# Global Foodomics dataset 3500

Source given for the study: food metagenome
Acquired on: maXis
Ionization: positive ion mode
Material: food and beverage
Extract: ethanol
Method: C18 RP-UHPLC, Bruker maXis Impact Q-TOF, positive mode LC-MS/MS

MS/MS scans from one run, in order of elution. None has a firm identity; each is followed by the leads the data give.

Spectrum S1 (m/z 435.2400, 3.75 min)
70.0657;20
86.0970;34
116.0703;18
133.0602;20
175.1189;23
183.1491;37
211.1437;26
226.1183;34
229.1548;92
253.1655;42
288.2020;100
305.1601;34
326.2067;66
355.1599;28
Low-mass fragments fit 116.0703 C5H10NO2+, 86.0970 C5H12N+, 70.0657 C4H8N+.

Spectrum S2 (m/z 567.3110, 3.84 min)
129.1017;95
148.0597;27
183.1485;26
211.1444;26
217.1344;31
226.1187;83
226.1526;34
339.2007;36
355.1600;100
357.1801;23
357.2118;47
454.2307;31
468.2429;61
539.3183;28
Unassigned.

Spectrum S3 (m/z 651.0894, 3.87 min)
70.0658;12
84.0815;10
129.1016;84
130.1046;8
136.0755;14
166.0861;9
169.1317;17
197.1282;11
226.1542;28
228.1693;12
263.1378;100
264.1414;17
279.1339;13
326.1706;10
Low-mass fragments fit 84.0815 C5H10N+, 70.0658 C4H8N+.

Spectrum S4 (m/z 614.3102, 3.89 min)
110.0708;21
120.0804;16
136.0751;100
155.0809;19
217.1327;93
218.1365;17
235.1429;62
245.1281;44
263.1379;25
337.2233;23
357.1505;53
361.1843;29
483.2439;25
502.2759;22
Low-mass fragments fit 120.0804 C8H10N+, 110.0708 C5H8N3+.

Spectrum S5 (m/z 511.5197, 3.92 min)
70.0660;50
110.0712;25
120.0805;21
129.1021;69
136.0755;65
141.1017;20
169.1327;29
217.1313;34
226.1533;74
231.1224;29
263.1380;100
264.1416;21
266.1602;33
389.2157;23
Low-mass fragments fit 129.1021 C6H13N2O+, 120.0805 C8H10N+.

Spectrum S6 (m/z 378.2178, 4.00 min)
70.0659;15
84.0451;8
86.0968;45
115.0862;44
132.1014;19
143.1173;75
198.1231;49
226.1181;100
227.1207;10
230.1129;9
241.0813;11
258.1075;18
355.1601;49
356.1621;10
Low-mass fragments fit 115.0862 C5H11N2O+, 86.0968 C5H12N+, 84.0451 C4H6NO+, 70.0659 C4H8N+.

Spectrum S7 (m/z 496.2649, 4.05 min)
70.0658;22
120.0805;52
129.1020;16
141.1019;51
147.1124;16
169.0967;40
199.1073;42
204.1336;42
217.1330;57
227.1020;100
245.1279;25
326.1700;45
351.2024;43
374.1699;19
Ranked ion formulas (unconfirmed): C24H38N3O8+ (score 0.17, explains 84%). Low-mass fragments fit 147.1124 C6H15N2O2+, 120.0805 C8H10N+, 70.0658 C4H8N+.

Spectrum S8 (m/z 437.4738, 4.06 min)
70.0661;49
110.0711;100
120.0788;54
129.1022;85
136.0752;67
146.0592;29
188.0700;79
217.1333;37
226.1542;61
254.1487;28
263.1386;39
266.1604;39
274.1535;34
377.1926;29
Low-mass fragments fit 129.1022 C6H13N2O+.

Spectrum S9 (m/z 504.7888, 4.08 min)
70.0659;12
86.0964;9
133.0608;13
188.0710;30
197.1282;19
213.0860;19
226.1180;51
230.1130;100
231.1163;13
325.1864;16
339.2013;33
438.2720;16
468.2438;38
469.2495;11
Low-mass fragments fit 86.0964 C5H12N+, 70.0659 C4H8N+.

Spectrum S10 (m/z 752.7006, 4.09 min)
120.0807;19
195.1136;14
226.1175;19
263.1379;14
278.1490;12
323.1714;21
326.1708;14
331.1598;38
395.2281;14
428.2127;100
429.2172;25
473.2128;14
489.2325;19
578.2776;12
Low-mass fragments fit 120.0807 C8H10N+.

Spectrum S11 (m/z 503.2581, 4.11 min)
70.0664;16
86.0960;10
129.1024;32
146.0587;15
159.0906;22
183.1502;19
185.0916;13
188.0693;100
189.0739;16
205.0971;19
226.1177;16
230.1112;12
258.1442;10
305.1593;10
Low-mass fragments fit 159.0906 C10H11N2+, 129.1024 C6H13N2O+, 86.0960 C5H12N+.

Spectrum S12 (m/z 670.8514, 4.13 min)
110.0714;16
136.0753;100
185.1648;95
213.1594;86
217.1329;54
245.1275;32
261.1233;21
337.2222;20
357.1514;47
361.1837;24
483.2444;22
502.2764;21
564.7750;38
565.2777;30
No annotation.

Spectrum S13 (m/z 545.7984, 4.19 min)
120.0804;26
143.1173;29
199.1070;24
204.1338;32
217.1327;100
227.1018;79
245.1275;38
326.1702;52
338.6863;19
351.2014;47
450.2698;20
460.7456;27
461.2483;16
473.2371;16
Low-mass fragments fit 120.0804 C8H10N+.

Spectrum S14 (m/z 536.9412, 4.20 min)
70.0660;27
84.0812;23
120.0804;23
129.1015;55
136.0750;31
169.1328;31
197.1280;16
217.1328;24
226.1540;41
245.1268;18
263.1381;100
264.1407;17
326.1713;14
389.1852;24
Low-mass fragments fit 120.0804 C8H10N+, 84.0812 C5H10N+.

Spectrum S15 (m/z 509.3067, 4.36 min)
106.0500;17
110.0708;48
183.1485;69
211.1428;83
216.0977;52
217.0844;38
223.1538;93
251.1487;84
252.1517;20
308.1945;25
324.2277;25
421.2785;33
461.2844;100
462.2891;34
Low-mass fragments fit 110.0708 C5H8N3+, 106.0500 C3H8NO3+.
